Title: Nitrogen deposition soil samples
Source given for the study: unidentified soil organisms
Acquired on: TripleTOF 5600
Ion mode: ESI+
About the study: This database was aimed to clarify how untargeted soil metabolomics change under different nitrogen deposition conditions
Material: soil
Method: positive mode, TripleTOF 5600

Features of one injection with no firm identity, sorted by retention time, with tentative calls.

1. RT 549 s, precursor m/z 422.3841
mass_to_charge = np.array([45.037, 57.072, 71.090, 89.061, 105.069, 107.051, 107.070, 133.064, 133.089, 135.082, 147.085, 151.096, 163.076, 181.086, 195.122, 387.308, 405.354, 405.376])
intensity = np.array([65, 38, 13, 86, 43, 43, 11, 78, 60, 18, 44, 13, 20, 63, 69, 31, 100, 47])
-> Ion C23H52NO5+, likely [M+NH4]+ of C23H48O5; structure open.

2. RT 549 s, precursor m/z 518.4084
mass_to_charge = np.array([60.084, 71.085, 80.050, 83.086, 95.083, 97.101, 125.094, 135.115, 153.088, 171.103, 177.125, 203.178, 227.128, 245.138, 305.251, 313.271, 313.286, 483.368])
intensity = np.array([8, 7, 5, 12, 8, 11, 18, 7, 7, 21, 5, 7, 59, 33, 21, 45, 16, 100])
assignment = ["", "C5H11+", "", "C6H11+", "", "C7H13+", "", "", "", "C9H15O3+", "", "C15H23+", "C12H19O4+", "C12H21O5+", "", "C19H37O3+", "", "C28H51O6+"]
-> Best ion formula, uncertain: C28H56NO7+.

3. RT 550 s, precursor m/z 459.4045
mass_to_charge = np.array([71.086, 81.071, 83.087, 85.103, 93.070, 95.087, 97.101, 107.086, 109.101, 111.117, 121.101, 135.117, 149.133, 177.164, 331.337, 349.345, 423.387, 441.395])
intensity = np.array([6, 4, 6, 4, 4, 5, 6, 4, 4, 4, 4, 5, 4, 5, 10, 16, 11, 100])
assignment = ["C5H11+", "C6H9+", "C6H11+", "C6H13+", "", "C7H11+", "C7H13+", "", "C8H13+", "", "C9H13+", "C10H15+", "C11H17+", "C13H21+", "C24H43+", "C24H45O+", "C27H51O3+", "C27H53O4+"]
-> Probably MG 24:0;O, C27H54O5, as [M+H]+. Confidence 0.70.

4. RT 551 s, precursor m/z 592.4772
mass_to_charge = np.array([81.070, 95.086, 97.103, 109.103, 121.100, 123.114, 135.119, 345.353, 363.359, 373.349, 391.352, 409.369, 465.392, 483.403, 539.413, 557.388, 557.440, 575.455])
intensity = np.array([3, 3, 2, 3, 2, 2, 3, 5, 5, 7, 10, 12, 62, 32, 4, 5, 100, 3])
assignment = ["", "", "", "", "", "", "", "", "", "", "", "", "C29H53O4+", "C29H55O5+", "", "", "C32H61O7+", ""]
-> [M+NH4]+ of C32H62O8; a weak lead is bis[(2S)-2,3-dihydroxypropyl] hexacosanedioate, O=C(CCCCCCCCCCCCCCCCCCCCCCCCC(=O)OCC(O)CO)OCC(O)CO or something close to it. Likely class: Glycerolipids. Confidence 0.51.
Ranked candidates for C32H62O8 [M+NH4]+: bis[(2S)-2,3-dihydroxypropyl] hexacosanedioate, O=C(CCCCCCCCCCCCCCCCCCCCCCCCC(=O)OCC(O)CO)OCC(O)CO 0.51; O=C(CCCCCCCCCCCCCCCCCCCCCCCCC(=O)OC(CO)CO)OC(CO)CO (in silico) 0.03; something else 0.46

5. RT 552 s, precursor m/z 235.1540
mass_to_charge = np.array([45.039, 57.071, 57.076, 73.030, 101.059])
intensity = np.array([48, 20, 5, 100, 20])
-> Best ion formula, uncertain: C11H23O5+. This scan alone may not settle the call. Much of the strong signal is not assigned to this ion.

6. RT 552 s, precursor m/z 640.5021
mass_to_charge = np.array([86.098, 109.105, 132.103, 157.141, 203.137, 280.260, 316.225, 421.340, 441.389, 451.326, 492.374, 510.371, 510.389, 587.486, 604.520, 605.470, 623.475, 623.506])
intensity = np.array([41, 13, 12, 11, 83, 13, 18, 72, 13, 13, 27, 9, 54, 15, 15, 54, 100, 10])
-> Losses from the precursor: NH3 to 623.475. Fragments with one fitting formula: 86.098 C5H12N+. Often a marker: 86.098 (leucine or isoleucine immonium); isomers are possible. Formula: undetermined. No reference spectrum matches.

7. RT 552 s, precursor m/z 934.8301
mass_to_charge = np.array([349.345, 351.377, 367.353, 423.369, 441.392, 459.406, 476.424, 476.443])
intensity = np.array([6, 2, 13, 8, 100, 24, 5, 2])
assignment = ["C24H45O+", "", "", "", "C27H53O4+", "C27H55O5+", "C34H54N+", ""]
-> Tentatively the lipid MG 24:0;O (C27H54O5, [2M+NH4]+). This ion alone may not settle the call. Confidence 0.70.

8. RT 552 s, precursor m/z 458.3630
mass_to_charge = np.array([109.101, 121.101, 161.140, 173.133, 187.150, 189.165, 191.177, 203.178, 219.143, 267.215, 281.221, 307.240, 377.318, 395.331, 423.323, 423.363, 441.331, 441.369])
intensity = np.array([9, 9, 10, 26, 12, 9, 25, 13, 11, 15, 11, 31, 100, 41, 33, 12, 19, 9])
assignment = ["C8H13+", "C9H13+", "", "C13H17+", "C14H19+", "C14H21+", "", "", "", "", "", "", "C28H41+", "C28H43O+", "C29H43O2+", "", "", ""]
-> Best ion formula, uncertain: C29H48NO3+. Confidence 0.70.

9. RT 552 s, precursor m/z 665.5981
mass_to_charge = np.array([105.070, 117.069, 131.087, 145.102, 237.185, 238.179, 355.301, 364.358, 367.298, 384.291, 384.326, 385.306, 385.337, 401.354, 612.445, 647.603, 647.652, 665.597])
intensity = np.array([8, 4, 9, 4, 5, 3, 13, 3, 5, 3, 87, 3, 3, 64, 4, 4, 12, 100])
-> Fragments with one fitting formula: 105.070 C8H9+. Candidate ion formulas, none certain: C44H77N2O2+ 0.15. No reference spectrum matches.

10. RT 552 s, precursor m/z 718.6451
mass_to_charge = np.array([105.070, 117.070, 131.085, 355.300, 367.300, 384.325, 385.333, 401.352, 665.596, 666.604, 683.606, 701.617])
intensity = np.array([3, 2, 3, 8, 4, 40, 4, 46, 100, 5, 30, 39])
assignment = ["", "", "", "C25H39O+", "", "", "", "C26H45N2O+", "C44H77N2O2+", "", "C44H79N2O3+", "C44H81N2O4+"]
-> Ion C44H84N3O4+, likely [M+NH4]+ of C44H80N2O4; structure open. Confidence 0.72.
Ranked candidates for C44H80N2O4 [M+NH4]+: CCCCCCC(O)CCCCCCCCCCC(=O)NCc1cccc(CNC(=O)CCCCCCCCCCC(O)CCCCCC)c1 0.30; CCCCCCC(O)CCCCCCCCCCC(=O)NCc1ccc(CNC(=O)CCCCCCCCCCC(O)CCCCCC)cc1 0.08; something else 0.62

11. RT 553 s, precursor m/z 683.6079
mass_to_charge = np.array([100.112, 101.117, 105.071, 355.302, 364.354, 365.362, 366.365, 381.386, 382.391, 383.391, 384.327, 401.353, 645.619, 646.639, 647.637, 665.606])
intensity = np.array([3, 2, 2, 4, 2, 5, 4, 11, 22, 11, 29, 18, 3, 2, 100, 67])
assignment = ["", "", "", "", "", "", "", "C24H49N2O+", "", "C25H51O2+", "C26H42NO+", "C26H45N2O+", "", "", "", "C44H77N2O2+"]
-> Best ion formula, uncertain: C44H79N2O3+. This ion alone may not settle the call. Confidence 0.80.

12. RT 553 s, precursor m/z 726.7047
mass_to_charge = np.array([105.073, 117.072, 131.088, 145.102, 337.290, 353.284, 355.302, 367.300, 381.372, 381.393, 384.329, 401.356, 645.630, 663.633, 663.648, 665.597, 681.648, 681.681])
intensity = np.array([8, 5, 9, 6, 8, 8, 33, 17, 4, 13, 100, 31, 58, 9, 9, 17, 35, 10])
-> Losses from the precursor: CH3NO to 681.681, C2H7N to 681.648. Fragments with one fitting formula: 145.102 C11H13+. Formula: undetermined. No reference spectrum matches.

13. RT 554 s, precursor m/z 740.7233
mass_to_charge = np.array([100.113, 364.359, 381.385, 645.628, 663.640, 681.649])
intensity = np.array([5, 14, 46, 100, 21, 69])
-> Losses from the precursor: C3H9N to 681.649. Candidate ion formulas, none certain: C45H94N3O4+ 0.26. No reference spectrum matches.

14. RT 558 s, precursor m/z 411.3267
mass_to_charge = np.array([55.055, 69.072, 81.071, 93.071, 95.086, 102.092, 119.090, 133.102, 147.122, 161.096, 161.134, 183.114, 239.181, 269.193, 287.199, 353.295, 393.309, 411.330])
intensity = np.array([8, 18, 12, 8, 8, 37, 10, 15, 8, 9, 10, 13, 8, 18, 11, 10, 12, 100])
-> Fragments with one fitting formula: 133.102 C10H13+, 95.086 C7H11+, 93.071 C7H9+, 81.071 C6H9+, 55.055 C4H7+. Formula: undetermined. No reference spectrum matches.

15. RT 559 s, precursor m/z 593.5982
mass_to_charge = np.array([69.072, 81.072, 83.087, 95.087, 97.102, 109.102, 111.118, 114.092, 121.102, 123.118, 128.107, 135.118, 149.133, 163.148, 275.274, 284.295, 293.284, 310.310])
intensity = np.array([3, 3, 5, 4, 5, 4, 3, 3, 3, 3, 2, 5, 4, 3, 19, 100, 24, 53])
assignment = ["", "", "C6H11+", "C7H11+", "C7H13+", "", "", "", "", "", "", "C10H15+", "C11H17+", "", "C20H35+", "C18H38NO+", "C20H37O+", "C20H40NO+"]
-> Best ion formula, uncertain: C38H77N2O2+. Confidence 0.86.

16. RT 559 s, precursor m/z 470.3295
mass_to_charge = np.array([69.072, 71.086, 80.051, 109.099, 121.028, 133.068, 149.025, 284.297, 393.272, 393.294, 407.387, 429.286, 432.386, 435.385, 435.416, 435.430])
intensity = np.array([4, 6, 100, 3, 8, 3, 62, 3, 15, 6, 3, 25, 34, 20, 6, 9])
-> Fragments with one fitting formula: 80.051 C5H6N+, 71.086 C5H11+. Formula: undetermined. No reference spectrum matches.

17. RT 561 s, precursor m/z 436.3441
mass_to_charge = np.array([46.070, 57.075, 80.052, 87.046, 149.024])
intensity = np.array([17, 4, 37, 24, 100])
assignment = ["", "", "", "", "C8H5O3+"]
-> Best ion formula, uncertain: C26H46NO4+. Likely class: Benzene and substituted derivatives. Confidence 0.61.

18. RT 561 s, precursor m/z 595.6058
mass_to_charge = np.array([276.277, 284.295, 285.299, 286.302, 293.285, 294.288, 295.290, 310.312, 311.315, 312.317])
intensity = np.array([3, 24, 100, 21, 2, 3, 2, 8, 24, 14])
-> Best ion formula, uncertain: C38H77N2O2+. What was isolated is the M+2 isotope of that ion.

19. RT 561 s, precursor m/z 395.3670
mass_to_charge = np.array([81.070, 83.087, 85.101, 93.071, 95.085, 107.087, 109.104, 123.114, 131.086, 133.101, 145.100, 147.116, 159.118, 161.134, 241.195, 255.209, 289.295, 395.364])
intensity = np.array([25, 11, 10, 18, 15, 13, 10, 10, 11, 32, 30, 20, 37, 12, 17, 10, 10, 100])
assignment = ["C6H9+", "C6H11+", "C6H13+", "C7H9+", "C7H11+", "C8H11+", "", "", "C10H11+", "C10H13+", "C11H13+", "C11H15+", "C12H15+", "C12H17+", "C18H25+", "C19H27+", "", "C29H47+ (precursor)"]
-> Ion C29H47+, likely [M+H-2H2O]+ of C29H50O2; structure open. Likely class: Steroids and steroid derivatives. Confidence 0.83.

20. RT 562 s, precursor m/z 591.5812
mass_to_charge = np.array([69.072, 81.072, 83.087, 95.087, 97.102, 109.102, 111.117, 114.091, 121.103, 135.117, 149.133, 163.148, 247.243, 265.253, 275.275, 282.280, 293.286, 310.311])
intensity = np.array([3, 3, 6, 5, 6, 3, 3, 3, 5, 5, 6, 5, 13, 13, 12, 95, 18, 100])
assignment = ["", "", "C6H11+", "C7H11+", "C7H13+", "", "", "", "", "C10H15+", "C11H17+", "C12H19+", "C18H31+", "C18H33O+", "C20H35+", "C18H36NO+", "C20H37O+", "C20H40NO+"]
-> Best ion formula, uncertain: C38H75N2O2+. Confidence 0.68.

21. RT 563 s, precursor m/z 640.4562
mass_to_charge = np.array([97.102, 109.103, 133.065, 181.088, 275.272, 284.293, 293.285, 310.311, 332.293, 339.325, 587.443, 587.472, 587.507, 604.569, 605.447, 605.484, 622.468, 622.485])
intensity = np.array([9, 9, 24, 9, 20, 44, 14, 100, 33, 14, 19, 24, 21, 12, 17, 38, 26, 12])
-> Fragments with one fitting formula: 109.103 C8H13+, 97.102 C7H13+. Formula: undetermined. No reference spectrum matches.

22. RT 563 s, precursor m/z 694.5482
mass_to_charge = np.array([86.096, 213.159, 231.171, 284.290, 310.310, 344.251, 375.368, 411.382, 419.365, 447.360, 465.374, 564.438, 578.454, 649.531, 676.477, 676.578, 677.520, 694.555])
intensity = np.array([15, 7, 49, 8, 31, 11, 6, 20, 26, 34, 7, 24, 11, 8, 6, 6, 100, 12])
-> Losses from the precursor: NH3 to 677.520. Fragments with one fitting formula: 86.096 C5H12N+. Formula: undetermined. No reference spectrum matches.

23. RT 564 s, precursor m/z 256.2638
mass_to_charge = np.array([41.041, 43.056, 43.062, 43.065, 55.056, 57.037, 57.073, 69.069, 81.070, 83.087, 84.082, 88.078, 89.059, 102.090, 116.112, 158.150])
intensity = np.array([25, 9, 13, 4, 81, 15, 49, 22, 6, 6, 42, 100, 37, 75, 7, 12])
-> Fragments with one fitting formula: 84.082 C5H10N+, 83.087 C6H11+, 69.069 C5H9+. Often a marker: 84.082 (lysine or pipecolate immonium); isomers are possible. Formula: undetermined. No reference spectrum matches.

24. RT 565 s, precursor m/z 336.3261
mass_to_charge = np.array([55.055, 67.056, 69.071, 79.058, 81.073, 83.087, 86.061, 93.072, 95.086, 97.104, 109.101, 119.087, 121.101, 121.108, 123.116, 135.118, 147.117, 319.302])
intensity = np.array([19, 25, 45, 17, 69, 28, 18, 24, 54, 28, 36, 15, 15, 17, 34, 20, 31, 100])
assignment = ["C4H7+", "C5H7+", "C5H9+", "", "", "C6H11+", "C4H8NO+", "", "C7H11+", "", "C8H13+", "", "C9H13+", "", "C9H15+", "C10H15+", "C11H15+", "C22H39O+"]
-> Tentatively the lipid FA 22:2 amide (C22H41NO, [M+H]+). Confidence 0.53.

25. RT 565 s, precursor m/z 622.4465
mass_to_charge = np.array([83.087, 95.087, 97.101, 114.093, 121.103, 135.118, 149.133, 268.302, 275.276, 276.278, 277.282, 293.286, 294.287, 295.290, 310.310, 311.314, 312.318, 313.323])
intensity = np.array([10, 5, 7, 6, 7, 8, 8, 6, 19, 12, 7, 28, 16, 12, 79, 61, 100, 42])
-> Fragments with one fitting formula: 135.118 C10H15+, 121.103 C9H13+, 114.093 C6H12NO+, 97.101 C7H13+, 95.087 C7H11+, 83.087 C6H11+. Formula: undetermined. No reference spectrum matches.
